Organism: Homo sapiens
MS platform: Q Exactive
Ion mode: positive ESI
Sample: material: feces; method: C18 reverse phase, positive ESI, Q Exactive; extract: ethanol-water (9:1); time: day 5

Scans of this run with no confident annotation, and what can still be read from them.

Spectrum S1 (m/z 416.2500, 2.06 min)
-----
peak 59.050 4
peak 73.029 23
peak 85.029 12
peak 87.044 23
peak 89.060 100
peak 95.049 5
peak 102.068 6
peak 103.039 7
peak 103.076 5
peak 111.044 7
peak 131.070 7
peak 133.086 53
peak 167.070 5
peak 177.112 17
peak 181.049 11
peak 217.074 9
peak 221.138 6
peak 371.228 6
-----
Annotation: C17H38NO10+; most likely C17H34O10 as [M+NH4]+. No structure assigned.
Ranked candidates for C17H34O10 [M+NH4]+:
O=COCCOCCOCCOCCOCCOCCOCCOCCO (in silico), p=0.13
O=C(O)CCOCCOCCOCCOCCOCCOCCOCCO, p=0.06
COC(=O)COCCOCCOCCOCCOCCOCCOCCO, p=0.03
something else, p=0.78
Annotated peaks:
371.228 = C16H35O9+ (CH3NO lost)
221.138 = C10H21O5+ (C7H17NO5 lost)
181.049 = C9H9O4+
177.112 = C8H17O4+
167.070 = C9H11O3+
133.086 = C6H13O3+
131.070 = C6H11O3+
111.044 = C6H7O2+
103.076 = C5H11O2+
103.039 = C4H7O3+
95.049 = C6H7O+
89.060 = C4H9O2+
87.044 = C4H7O2+
85.029 = C4H5O2+
73.029 = C3H5O2+
59.050 = C3H7O+

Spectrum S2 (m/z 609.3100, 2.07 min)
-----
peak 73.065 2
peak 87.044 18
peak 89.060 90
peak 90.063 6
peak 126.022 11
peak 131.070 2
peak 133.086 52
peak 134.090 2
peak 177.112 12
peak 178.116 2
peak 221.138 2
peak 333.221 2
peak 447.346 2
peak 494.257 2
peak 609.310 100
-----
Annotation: C26H50NaO14+; most likely C26H50O14 as [M+Na]+. No structure assigned. This ion alone may not settle the call.
Annotated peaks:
609.310 = C26H50NaO14+ (precursor)
177.112 = C8H17O4+
133.086 = C6H13O3+
89.060 = C4H9O2+
87.044 = C4H7O2+

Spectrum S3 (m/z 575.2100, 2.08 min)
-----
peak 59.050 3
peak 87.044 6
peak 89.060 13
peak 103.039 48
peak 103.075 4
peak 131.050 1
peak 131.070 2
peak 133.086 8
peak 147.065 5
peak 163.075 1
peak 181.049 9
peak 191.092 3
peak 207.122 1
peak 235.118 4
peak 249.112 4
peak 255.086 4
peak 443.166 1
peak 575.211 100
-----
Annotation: Tentatively Lyoniside, COc1cc(C2c3c(cc(OC)c(O)c3OC)CC(CO)C2COC2OCC(O)C(O)C2O)cc(OC)c1O or a related isomer (C27H36O12, [M+Na]+).
Ranked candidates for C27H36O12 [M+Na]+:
Lyoniside, COc1cc(C2c3c(cc(OC)c(O)c3OC)CC(CO)C2COC2OCC(O)C(O)C2O)cc(OC)c1O, p=0.32
something else, p=0.68
Annotated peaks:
575.211 = C27H36NaO12+ (precursor)
249.112 = C14H17O4+
235.118 = C10H19O6+
191.092 = C8H15O5+
181.049 = C9H9O4+
147.065 = C6H11O4+
133.086 = C6H13O3+
131.070 = C6H11O3+
103.075 = C5H11O2+
103.039 = C4H7O3+
89.060 = C4H9O2+
87.044 = C4H7O2+
59.050 = C3H7O+

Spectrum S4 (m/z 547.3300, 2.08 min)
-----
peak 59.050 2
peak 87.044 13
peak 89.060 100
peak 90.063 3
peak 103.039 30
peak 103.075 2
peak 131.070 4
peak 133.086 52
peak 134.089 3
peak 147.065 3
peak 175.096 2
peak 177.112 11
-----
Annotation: Likely dodecaethylene glycol, OCCOCCOCCOCCOCCOCCOCCOCCOCCOCCOCCOCCO (C24H50O13, [M+H]+). Class: Organooxygen compounds.
Ranked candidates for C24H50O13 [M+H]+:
dodecaethylene glycol, OCCOCCOCCOCCOCCOCCOCCOCCOCCOCCOCCOCCO, p=0.82
something else, p=0.18
Annotated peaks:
177.112 = C8H17O4+ (piece *CCOCCOCCOCCO)
133.086 = C6H13O3+ (piece *CCOCCOCCO)
131.070 = C6H11O3+
103.039 = C4H7O3+
89.060 = C4H9O2+ (piece *CCOCCO)
87.044 = C4H7O2+

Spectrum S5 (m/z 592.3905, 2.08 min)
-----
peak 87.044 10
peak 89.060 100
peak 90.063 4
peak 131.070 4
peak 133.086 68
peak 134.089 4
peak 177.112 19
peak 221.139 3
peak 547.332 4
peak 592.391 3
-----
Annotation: C26H58NO13+; most likely C26H54O13 as [M+NH4]+. No structure assigned.
Ranked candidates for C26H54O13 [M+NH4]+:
CCOCCOCCOCCOCCOCCOCCOCCOCCOCCOCCOCCOCCO, p=0.43
OCCOCCOCCOCCOCCOCCCCOCCOCCOCCOCCOCCOCCO, p=0.05
something else, p=0.52
Annotated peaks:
592.391 = C26H58NO13+ (precursor)
547.332 = C24H51O13+ (C2H7N lost)
177.112 = C8H17O4+
133.086 = C6H13O3+
131.070 = C6H11O3+
89.060 = C4H9O2+
87.044 = C4H7O2+

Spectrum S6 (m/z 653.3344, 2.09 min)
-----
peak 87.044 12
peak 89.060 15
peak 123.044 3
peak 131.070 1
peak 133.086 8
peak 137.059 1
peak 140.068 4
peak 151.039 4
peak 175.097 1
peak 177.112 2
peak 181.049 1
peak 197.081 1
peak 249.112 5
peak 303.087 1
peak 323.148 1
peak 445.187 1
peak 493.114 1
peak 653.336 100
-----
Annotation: Best ion formula, uncertain: C28H54NaO15+. This ion alone may not settle the call.
Annotated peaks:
653.336 = C28H54NaO15+ (precursor)
303.087 = C16H15O6+
249.112 = C14H17O4+
197.081 = C10H13O4+
181.049 = C9H9O4+
177.112 = C8H17O4+
175.097 = C8H15O4+
151.039 = C8H7O3+
137.059 = C8H9O2+
133.086 = C6H13O3+
131.070 = C6H11O3+
123.044 = C7H7O2+
89.060 = C4H9O2+
87.044 = C4H7O2+

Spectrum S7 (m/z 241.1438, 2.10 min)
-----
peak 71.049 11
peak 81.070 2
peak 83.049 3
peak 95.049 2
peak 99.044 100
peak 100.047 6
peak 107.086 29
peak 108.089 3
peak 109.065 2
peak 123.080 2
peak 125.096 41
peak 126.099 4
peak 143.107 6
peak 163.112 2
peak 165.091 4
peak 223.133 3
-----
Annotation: C13H21O4+; most likely C13H20O4 as [M+H]+. No structure assigned.
Ranked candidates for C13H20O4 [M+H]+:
6,6-dimethylundecane-2,5,7,10-tetrone, CC(=O)CCC(=O)C(C)(C)C(=O)CCC(C)=O (in silico), p=0.13
tridecane-2,5,9,12-tetrone, CC(=O)CCC(=O)CCCC(=O)CCC(C)=O, p=0.08
CC12CCC3(OO1)C(C)(C)CCC(=O)C3(C)O2, p=0.03
something else, p=0.76
Annotated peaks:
143.107 = C8H15O2+ (C5H6O2 lost)
125.096 = C8H13O+ (C5H8O3 lost)
107.086 = C8H11+ (C5H10O4 lost)
99.044 = C5H7O2+ (C8H14O2 lost)
71.049 = C4H7O+ (C9H14O3 lost)

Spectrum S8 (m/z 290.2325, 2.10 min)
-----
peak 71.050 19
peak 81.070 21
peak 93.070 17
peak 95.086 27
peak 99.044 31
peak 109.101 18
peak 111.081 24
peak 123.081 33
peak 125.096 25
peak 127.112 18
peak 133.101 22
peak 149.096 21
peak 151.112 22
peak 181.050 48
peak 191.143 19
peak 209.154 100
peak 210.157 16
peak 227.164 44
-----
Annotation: C15H32NO4+; most likely C15H28O4 as [M+NH4]+. No structure assigned.
Annotated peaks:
227.164 = C13H23O3+ (C2H9NO lost)
209.154 = C13H21O2+ (C2H11NO2 lost)
191.143 = C13H19O+ (C2H13NO3 lost)
151.112 = C10H15O+ (C5H17NO3 lost)
149.096 = C10H13O+ (C5H19NO3 lost)
133.101 = C10H13+ (C5H19NO4 lost)
127.112 = C8H15O+ (C7H17NO3 lost)
125.096 = C8H13O+ (C7H19NO3 lost)
123.081 = C8H11O+ (C7H21NO3 lost)
111.081 = C7H11O+ (C8H21NO3 lost)
109.101 = C8H13+ (C7H19NO4 lost)
99.044 = C5H7O2+ (C10H25NO2 lost)
95.086 = C7H11+ (C8H21NO4 lost)
93.070 = C7H9+ (C8H23NO4 lost)
81.070 = C6H9+
71.050 = C4H7O+

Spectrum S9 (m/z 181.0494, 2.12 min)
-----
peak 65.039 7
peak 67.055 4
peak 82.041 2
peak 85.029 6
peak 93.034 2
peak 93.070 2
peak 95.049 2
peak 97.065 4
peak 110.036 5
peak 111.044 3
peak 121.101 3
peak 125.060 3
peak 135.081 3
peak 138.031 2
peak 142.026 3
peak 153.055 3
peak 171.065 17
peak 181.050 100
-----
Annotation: Ion formula C9H9O4+; adduct and structure open. Possibly formed in the source.
Annotated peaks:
181.050 = C9H9O4+ (precursor)
153.055 = C8H9O3+ (CO lost)
125.060 = C7H9O2+ (C2O2 lost)
111.044 = C6H7O2+ (C3H2O2 lost)
97.065 = C6H9O+ (C3O3 lost)
95.049 = C6H7O+ (C3H2O3 lost)
93.070 = C7H9+ (C2O4 lost)
93.034 = C6H5O+ (C3H4O3 lost)
85.029 = C4H5O2+ (C5H4O2 lost)
67.055 = C5H7+ (C4H2O4 lost)
65.039 = C5H5+ (C4H4O4 lost)

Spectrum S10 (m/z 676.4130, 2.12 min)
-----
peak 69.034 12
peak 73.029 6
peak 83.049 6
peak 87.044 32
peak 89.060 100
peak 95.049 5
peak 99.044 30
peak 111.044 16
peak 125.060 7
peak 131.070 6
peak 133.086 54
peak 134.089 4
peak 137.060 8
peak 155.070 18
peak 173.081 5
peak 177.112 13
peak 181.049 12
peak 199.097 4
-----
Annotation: Best ion formula, uncertain: C30H62NO15+.
Ranked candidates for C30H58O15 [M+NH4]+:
CCOCCOCCOCCOCCOCCOC1COC2C(OCCOCCOCCOCCOCCOCCO)COC12 (in silico), p=0.12
something else, p=0.88
Annotated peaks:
199.097 = C10H15O4+
181.049 = C9H9O4+
177.112 = C8H17O4+
173.081 = C8H13O4+
155.070 = C8H11O3+
137.060 = C8H9O2+
133.086 = C6H13O3+
131.070 = C6H11O3+
125.060 = C7H9O2+
111.044 = C6H7O2+
99.044 = C5H7O2+
95.049 = C6H7O+
89.060 = C4H9O2+
87.044 = C4H7O2+
83.049 = C5H7O+
73.029 = C3H5O2+
69.034 = C4H5O+

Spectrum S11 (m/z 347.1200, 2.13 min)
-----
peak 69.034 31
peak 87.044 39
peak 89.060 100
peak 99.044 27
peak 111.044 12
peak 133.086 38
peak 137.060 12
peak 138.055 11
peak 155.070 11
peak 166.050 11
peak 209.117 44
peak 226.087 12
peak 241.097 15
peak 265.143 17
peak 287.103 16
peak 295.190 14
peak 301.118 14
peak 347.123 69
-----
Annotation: Low-mass fragments fit 89.060 C4H9O2+, 87.044 C4H7O2+.

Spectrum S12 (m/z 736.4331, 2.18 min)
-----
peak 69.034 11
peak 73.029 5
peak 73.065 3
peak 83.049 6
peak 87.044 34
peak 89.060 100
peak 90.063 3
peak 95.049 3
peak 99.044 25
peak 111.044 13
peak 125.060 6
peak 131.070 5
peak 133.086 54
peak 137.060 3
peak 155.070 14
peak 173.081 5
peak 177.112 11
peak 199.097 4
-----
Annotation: C32H66NO17+; most likely C32H62O17 as [M+NH4]+. No structure assigned.
Ranked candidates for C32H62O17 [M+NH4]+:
OCCOCCOCCOCCOCCOCCOCCOC1COC2C(OCCOCCOCCOCCOCCOCCO)COC12 (in silico), p=0.12
something else, p=0.88
Annotated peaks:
177.112 = C8H17O4+
173.081 = C8H13O4+
155.070 = C8H11O3+
133.086 = C6H13O3+
131.070 = C6H11O3+
125.060 = C7H9O2+
111.044 = C6H7O2+
99.044 = C5H7O2+
89.060 = C4H9O2+
87.044 = C4H7O2+
83.049 = C5H7O+
73.029 = C3H5O2+
69.034 = C4H5O+

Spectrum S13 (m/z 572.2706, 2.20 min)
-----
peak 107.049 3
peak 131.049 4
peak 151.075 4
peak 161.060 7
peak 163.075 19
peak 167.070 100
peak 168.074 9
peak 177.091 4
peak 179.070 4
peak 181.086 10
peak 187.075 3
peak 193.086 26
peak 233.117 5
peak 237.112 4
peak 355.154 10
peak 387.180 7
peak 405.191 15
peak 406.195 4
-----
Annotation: Tentatively Ssioriside, COc1cc(CC(CO)C(COC2OCC(O)C(O)C2O)Cc2cc(OC)c(O)c(OC)c2)cc(OC)c1O or a related isomer (C27H38O12, [M+NH4]+). Class: Lignan glycosides.
Ranked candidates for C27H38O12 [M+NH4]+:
Ssioriside, COc1cc(CC(CO)C(COC2OCC(O)C(O)C2O)Cc2cc(OC)c(O)c(OC)c2)cc(OC)c1O, p=0.69
something else, p=0.31
Annotated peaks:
405.191 = C22H29O7+ (C5H13NO5 lost)
237.112 = C13H17O4+
233.117 = C14H17O3+
193.086 = C11H13O3+
181.086 = C10H13O3+
179.070 = C10H11O3+
167.070 = C9H11O3+
163.075 = C10H11O2+
161.060 = C10H9O2+
151.075 = C9H11O2+

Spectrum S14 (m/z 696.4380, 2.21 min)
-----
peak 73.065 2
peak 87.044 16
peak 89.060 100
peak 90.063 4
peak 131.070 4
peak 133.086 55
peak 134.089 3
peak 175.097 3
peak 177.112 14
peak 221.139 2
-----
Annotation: Likely HO-PEG15-OH, OCCOCCOCCOCCOCCOCCOCCOCCOCCOCCOCCOCCOCCOCCOCCO (C30H62O16, [M+NH4]+).
Ranked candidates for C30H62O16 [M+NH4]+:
HO-PEG15-OH, OCCOCCOCCOCCOCCOCCOCCOCCOCCOCCOCCOCCOCCOCCOCCO, p=0.89
something else, p=0.11
Annotated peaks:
177.112 = C8H17O4+ (piece *CCOCCOCCOCCO)
133.086 = C6H13O3+ (piece *CCOCCOCCO)
89.060 = C4H9O2+ (piece *CCOCCO)
87.044 = C4H7O2+

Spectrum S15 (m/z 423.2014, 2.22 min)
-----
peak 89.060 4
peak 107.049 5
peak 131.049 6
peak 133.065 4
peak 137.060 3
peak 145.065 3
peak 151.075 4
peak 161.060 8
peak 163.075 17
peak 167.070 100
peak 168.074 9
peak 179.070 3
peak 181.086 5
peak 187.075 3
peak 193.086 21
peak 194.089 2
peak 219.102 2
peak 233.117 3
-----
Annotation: Tentatively 5,5'-Dimethoxysecoisolariciresinol, COc1cc(CC(CO)C(CO)Cc2cc(OC)c(O)c(OC)c2)cc(OC)c1O (C22H30O8, [M+H]+).
Ranked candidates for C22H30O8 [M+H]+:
5,5'-Dimethoxysecoisolariciresinol, COc1cc(CC(CO)C(CO)Cc2cc(OC)c(O)c(OC)c2)cc(OC)c1O, p=0.56
COc1cc(CC(O)C(O)CC(O)CCc2cc(OC)c(O)c(OC)c2)ccc1O, p=0.04
something else, p=0.40
Annotated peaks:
193.086 = C11H13O3+
181.086 = C10H13O3+
167.070 = C9H11O3+
163.075 = C10H11O2+
161.060 = C10H9O2+
151.075 = C9H11O2+
131.049 = C9H7O+
107.049 = C7H7O+
89.060 = C4H9O2+

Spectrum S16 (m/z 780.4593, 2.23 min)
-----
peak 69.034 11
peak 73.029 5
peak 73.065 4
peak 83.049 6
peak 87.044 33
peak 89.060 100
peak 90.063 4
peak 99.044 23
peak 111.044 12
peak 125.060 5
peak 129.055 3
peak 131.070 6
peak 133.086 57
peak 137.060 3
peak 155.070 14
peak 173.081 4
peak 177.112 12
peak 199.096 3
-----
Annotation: Low-mass fragments fit 89.060 C4H9O2+, 87.044 C4H7O2+.

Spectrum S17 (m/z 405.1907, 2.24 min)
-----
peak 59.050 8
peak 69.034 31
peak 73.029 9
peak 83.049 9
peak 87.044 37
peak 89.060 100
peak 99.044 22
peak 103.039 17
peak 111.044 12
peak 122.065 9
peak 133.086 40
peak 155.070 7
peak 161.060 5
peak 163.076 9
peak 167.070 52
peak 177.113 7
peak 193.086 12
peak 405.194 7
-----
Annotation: C22H29O7+; most likely C22H28O7 as [M+H]+. No structure assigned.
Annotated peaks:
405.194 = C22H29O7+ (precursor)
193.086 = C11H13O3+
177.113 = C8H17O4+
167.070 = C9H11O3+
163.076 = C10H11O2+
161.060 = C10H9O2+
155.070 = C8H11O3+
133.086 = C6H13O3+
111.044 = C6H7O2+
103.039 = C4H7O3+
99.044 = C5H7O2+
89.060 = C4H9O2+
87.044 = C4H7O2+
83.049 = C5H7O+
73.029 = C3H5O2+
69.034 = C4H5O+
59.050 = C3H7O+

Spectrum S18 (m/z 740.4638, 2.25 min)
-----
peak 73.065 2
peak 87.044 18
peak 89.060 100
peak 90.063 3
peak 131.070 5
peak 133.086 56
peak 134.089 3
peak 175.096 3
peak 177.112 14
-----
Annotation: Likely HO-PEG16-OH, OCCOCCOCCOCCOCCOCCOCCOCCOCCOCCOCCOCCOCCOCCOCCOCCO (C32H66O17, [M+NH4]+).
Ranked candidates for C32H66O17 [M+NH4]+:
HO-PEG16-OH, OCCOCCOCCOCCOCCOCCOCCOCCOCCOCCOCCOCCOCCOCCOCCOCCO, p=0.84
something else, p=0.16
Annotated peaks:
177.112 = C8H17O4+ (piece *CCOCCOCCOCCO)
133.086 = C6H13O3+ (piece *CCOCCOCCO)
131.070 = C6H11O3+
89.060 = C4H9O2+ (piece *CCOCCO)
87.044 = C4H7O2+

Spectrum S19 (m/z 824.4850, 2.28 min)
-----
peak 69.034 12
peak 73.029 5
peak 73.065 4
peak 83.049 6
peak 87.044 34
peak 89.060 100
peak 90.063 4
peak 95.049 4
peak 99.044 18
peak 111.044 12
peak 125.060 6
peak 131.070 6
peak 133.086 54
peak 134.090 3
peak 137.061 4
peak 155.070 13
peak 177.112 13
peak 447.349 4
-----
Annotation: Best ion formula, uncertain: C36H74NO19+.
Ranked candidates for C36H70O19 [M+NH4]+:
OCCOCCOCCOCCOCCOCCOCCOCCOC1COC2C(OCCOCCOCCOCCOCCOCCOCCO)COC12 (in silico), p=0.09
OCCOCCOCCOCCOCCOCCOCCOCCOCCOC1COC2C(OCCOCCOCCOCCOCCOCCO)COC12 (in silico), p=0.03
something else, p=0.88
Annotated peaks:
177.112 = C8H17O4+
155.070 = C8H11O3+
133.086 = C6H13O3+
131.070 = C6H11O3+
125.060 = C7H9O2+
111.044 = C6H7O2+
99.044 = C5H7O2+
89.060 = C4H9O2+
87.044 = C4H7O2+
83.049 = C5H7O+
73.029 = C3H5O2+
69.034 = C4H5O+

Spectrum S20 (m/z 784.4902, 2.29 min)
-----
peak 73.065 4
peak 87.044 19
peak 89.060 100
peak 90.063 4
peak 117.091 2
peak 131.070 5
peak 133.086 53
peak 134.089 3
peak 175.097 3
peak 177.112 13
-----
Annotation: Likely HO-PEG17-OH, OCCOCCOCCOCCOCCOCCOCCOCCOCCOCCOCCOCCOCCOCCOCCOCCOCCO (C34H70O18, [M+NH4]+).
Ranked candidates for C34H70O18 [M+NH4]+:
HO-PEG17-OH, OCCOCCOCCOCCOCCOCCOCCOCCOCCOCCOCCOCCOCCOCCOCCOCCOCCO, p=0.87
something else, p=0.13
Annotated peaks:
177.112 = C8H17O4+ (piece *CCOCCOCCOCCO)
133.086 = C6H13O3+ (piece *CCOCCOCCO)
131.070 = C6H11O3+
89.060 = C4H9O2+ (piece *CCOCCO)
87.044 = C4H7O2+

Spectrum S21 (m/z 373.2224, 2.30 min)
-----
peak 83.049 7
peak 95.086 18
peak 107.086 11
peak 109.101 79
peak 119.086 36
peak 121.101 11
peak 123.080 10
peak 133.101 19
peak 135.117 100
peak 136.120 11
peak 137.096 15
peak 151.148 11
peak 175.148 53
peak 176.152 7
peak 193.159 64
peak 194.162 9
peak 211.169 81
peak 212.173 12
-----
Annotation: C19H33O7+; most likely C19H32O7 as [M+H]+. No structure assigned.
Ranked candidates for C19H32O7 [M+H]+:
CC1=CC(=O)CC(C)(C)C1CCC(C)OC1OC(CO)C(O)C(O)C1O, p=0.12
something else, p=0.88
Annotated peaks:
211.169 = C13H23O2+ (C6H10O5 lost)
193.159 = C13H21O+ (C6H12O6 lost)
175.148 = C13H19+ (C6H14O7 lost)
151.148 = C11H19+
137.096 = C9H13O+
135.117 = C10H15+
133.101 = C10H13+
123.080 = C8H11O+
121.101 = C9H13+
119.086 = C9H11+
109.101 = C8H13+
107.086 = C8H11+
95.086 = C7H11+
83.049 = C5H7O+

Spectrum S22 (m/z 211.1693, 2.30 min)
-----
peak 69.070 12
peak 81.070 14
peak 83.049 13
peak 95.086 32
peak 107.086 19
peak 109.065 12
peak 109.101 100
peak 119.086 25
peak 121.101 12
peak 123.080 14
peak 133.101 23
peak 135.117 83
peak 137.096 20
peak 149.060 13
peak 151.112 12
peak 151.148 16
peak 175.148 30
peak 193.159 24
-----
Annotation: C13H23O2+; most likely C13H22O2 as [M+H]+. No structure assigned.
Annotated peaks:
193.159 = C13H21O+ (H2O lost)
175.148 = C13H19+ (2 H2O lost)
151.148 = C11H19+ (C2H4O2 lost)
151.112 = C10H15O+ (C3H8O lost)
137.096 = C9H13O+ (C4H10O lost)
135.117 = C10H15+ (C3H8O2 lost)
133.101 = C10H13+ (C3H10O2 lost)
123.080 = C8H11O+ (C5H12O lost)
121.101 = C9H13+ (C4H10O2 lost)
109.101 = C8H13+ (C5H10O2 lost)
109.065 = C7H9O+ (C6H14O lost)
107.086 = C8H11+ (C5H12O2 lost)
95.086 = C7H11+ (C6H12O2 lost)
83.049 = C5H7O+ (C8H16O lost)
81.070 = C6H9+ (C7H14O2 lost)
69.070 = C5H9+ (C8H14O2 lost)

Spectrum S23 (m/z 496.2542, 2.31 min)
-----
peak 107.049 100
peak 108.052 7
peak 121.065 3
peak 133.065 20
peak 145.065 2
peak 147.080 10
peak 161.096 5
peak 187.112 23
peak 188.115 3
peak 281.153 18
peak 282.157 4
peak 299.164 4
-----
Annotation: Tentatively OCC1OC(OC(CCc2ccc(O)cc2)CC(O)CCc2ccc(O)cc2)C(O)C(O)C1O or a related isomer (C25H34O9, [M+NH4]+).
Ranked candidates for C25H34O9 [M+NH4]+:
OCC1OC(OC(CCc2ccc(O)cc2)CC(O)CCc2ccc(O)cc2)C(O)C(O)C1O, p=0.52
OCC1OC(OC(CCc2ccc(O)cc2)C(O)CCCc2ccc(O)cc2)C(O)C(O)C1O, p=0.06
something else, p=0.42
Annotated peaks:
187.112 = C13H15O+
161.096 = C11H13O+
147.080 = C10H11O+
133.065 = C9H9O+
107.049 = C7H7O+

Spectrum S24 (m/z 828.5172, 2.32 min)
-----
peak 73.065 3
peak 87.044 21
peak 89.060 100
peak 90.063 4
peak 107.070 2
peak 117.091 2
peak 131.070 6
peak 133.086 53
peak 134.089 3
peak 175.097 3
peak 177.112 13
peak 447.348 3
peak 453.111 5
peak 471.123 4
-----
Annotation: Likely OCCOCCOCCOCCOCCOCCOCCOCCOCCOCCOCCOCCOCCOCCOCCOCCOCCOCCO (C36H74O19, [M+NH4]+).
Ranked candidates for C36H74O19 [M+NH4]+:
OCCOCCOCCOCCOCCOCCOCCOCCOCCOCCOCCOCCOCCOCCOCCOCCOCCOCCO, p=0.70
something else, p=0.30
Annotated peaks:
177.112 = C8H17O4+ (piece *CCOCCOCCOCCO)
133.086 = C6H13O3+ (piece *CCOCCOCCO)
131.070 = C6H11O3+
89.060 = C4H9O2+ (piece *CCOCCO)
87.044 = C4H7O2+

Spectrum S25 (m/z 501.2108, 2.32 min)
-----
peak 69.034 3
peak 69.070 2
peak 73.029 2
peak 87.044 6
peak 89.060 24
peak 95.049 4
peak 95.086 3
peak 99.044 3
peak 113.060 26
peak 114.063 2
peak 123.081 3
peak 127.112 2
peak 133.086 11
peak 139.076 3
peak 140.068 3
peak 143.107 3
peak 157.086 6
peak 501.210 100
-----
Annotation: Best ion formula, uncertain: C25H34NaO9+. A better scan would help confirm this.
Annotated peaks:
501.210 = C25H34NaO9+ (precursor)
157.086 = C8H13O3+
143.107 = C8H15O2+
139.076 = C8H11O2+
133.086 = C6H13O3+
127.112 = C8H15O+
123.081 = C8H11O+
113.060 = C6H9O2+
99.044 = C5H7O2+
95.086 = C7H11+
95.049 = C6H7O+
89.060 = C4H9O2+
87.044 = C4H7O2+
73.029 = C3H5O2+
69.070 = C5H9+
69.034 = C4H5O+
